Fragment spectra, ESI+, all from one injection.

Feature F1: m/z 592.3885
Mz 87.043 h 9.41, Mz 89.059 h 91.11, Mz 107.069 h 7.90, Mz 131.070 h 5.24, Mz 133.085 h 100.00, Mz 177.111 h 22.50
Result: C26H58NO13+; most likely C26H54O13 as [M+NH4]+. No structure assigned. Confidence 0.77. Retention time: 4.0 min.
Fragment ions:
  177.111 = C8H17O4+
  133.085 = C6H13O3+
  131.070 = C6H11O3+
  107.069 = C4H11O3+
  89.059 = C4H9O2+
  87.043 = C4H7O2+
Ranked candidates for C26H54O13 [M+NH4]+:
  CCOCCOCCOCCOCCOCCOCCOCCOCCOCCOCCOCCOCCO 43%
  OCCOCCOCCOCCOCCOCCCCOCCOCCOCCOCCOCCOCCO 5%
  not listed 52%

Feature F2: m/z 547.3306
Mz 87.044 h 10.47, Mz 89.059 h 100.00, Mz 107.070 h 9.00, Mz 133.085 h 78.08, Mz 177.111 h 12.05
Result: Likely dodecaethylene glycol, OCCOCCOCCOCCOCCOCCOCCOCCOCCOCCOCCOCCO (C24H50O13, [M+H]+). Likely class: Organooxygen compounds. Confidence 0.84. Retention time: 4.0 min.
Fragment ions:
  177.111 = C8H17O4+ (piece *CCOCCOCCOCCO)
  133.085 = C6H13O3+ (piece *CCOCCOCCO)
  107.070 = C4H11O3+ (piece *OCCOCCO)
  89.059 = C4H9O2+ (piece *CCOCCO)
  87.044 = C4H7O2+
Ranked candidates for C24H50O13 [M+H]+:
  dodecaethylene glycol, OCCOCCOCCOCCOCCOCCOCCOCCOCCOCCOCCOCCO 84%
  not listed 16%

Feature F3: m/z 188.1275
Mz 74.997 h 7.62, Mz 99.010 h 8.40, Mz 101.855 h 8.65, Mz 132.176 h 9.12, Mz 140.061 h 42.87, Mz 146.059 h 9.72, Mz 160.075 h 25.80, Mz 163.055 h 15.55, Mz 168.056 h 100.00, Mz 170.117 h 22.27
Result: Composition C9H18NO3+; not identified further. This scan alone may not settle the call. Retention time: 3.5 min.

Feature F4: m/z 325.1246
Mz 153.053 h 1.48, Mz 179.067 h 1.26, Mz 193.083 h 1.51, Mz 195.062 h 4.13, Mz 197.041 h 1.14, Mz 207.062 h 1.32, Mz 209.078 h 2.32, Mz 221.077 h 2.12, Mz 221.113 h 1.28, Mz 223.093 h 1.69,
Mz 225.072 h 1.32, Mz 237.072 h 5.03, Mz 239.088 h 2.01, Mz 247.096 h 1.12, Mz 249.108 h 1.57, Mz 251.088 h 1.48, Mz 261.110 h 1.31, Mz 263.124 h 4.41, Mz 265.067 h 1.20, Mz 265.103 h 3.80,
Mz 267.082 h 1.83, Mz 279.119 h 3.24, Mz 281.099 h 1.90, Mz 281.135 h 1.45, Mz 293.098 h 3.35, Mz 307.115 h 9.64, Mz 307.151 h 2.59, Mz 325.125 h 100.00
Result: C14H22NaO7+; most likely C14H22O7 as [M+Na]+. No structure assigned. Confidence 0.76. Retention time: 3.8 min.
Fragment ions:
  325.125 = precursor
  307.115 = C14H20NaO6+ (loss of H2O)
  293.098 = C13H18NaO6+ (loss of CH4O)
  281.135 = C13H22NaO5+ (loss of CO2)
  281.099 = C12H18NaO6+ (loss of C2H4O)
  279.119 = C13H20NaO5+ (loss of CH2O2)
  267.082 = C11H16NaO6+ (loss of C3H6O)
  265.103 = C12H18NaO5+ (loss of C2H4O2)
  265.067 = C11H14NaO6+ (loss of C3H8O)
  263.124 = C13H20NaO4+ (loss of CH2O3)
  251.088 = C11H16NaO5+ (loss of C3H6O2)
  249.108 = C12H18NaO4+ (loss of C2H4O3)
  247.096 = C14H15O4+ (loss of H7NaO3)
  239.088 = C10H16NaO5+ (loss of C4H6O2)
  237.072 = C10H14NaO5+ (loss of C4H8O2)
  225.072 = C9H14NaO5+ (loss of C5H8O2)
  223.093 = C10H16NaO4+ (loss of C4H6O3)
  221.113 = C11H18NaO3+ (loss of C3H4O4)
  221.077 = C10H14NaO4+ (loss of C4H8O3)
  209.078 = C9H14NaO4+ (loss of C5H8O3)
  207.062 = C9H12NaO4+ (loss of C5H10O3)
  197.041 = C7H10NaO5+ (loss of C7H12O2)
  195.062 = C8H12NaO4+ (loss of C6H10O3)
  193.083 = C9H14NaO3+ (loss of C5H8O4)
  179.067 = C8H12NaO3+ (loss of C6H10O4)

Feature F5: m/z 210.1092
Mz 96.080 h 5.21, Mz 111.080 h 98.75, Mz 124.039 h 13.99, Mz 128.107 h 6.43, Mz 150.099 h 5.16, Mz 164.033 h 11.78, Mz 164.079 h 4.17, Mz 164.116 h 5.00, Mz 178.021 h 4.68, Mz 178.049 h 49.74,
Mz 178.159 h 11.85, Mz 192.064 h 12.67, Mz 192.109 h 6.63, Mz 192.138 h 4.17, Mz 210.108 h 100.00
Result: Composition C9H17NNaO3+; not identified further. Another ion of the same compound would help confirm this. Retention time: 3.5 min.

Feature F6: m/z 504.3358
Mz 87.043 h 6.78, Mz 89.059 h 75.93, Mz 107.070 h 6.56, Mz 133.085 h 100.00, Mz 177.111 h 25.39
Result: [M+NH4]+ of C22H46O11; best candidate, uncertain: CCOCCOCCOCCOCCOCCOCCOCCOCCOCCOCCO. Likely class: Organooxygen compounds. Confidence 0.64. Retention time: 3.6 min.
Fragment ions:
  177.111 = C8H17O4+
  133.085 = C6H13O3+
  107.070 = C4H11O3+
  89.059 = C4H9O2+
  87.043 = C4H7O2+
Ranked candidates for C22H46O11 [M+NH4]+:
  CCOCCOCCOCCOCCOCCOCCOCCOCCOCCOCCO 64%
  OCCOCCOCCOCCOCCCCOCCOCCOCCOCCOCCO 3%
  not listed 33%

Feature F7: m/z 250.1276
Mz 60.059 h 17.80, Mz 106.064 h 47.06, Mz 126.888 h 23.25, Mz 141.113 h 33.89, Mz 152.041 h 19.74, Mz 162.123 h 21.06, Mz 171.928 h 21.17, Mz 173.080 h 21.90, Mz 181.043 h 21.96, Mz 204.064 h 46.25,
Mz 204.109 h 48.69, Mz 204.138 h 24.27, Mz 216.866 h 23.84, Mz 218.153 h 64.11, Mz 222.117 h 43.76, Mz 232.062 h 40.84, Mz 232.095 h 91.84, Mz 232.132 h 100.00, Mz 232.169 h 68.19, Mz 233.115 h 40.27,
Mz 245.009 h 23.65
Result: Composition C10H20NO6+; not identified further. This scan alone may not settle the call. Retention time: 3.6 min.

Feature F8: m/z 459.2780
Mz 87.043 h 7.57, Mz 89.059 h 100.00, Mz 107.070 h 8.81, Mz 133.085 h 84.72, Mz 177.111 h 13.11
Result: Likely decaethylene glycol, OCCOCCOCCOCCOCCOCCOCCOCCOCCOCCO (C20H42O11, [M+H]+). Confidence 0.72. Retention time: 3.7 min.
Fragment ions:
  177.111 = C8H17O4+ (piece *CCOCCOCCOCCO)
  133.085 = C6H13O3+ (piece *CCOCCOCCO)
  107.070 = C4H11O3+ (piece *OCCOCCO)
  89.059 = C4H9O2+ (piece *CCOCCO)
  87.043 = C4H7O2+
Ranked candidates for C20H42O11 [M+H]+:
  decaethylene glycol, OCCOCCOCCOCCOCCOCCOCCOCCOCCOCCO 72%
  not listed 28%

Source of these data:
Source given for the study: environmental samples
Acquired on: LTQ Orbitrap Elite
Study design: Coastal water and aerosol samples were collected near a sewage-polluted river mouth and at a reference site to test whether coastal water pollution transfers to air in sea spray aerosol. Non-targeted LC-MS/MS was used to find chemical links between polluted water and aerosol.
Sample metadata: material: sea spray aerosol on filter
Data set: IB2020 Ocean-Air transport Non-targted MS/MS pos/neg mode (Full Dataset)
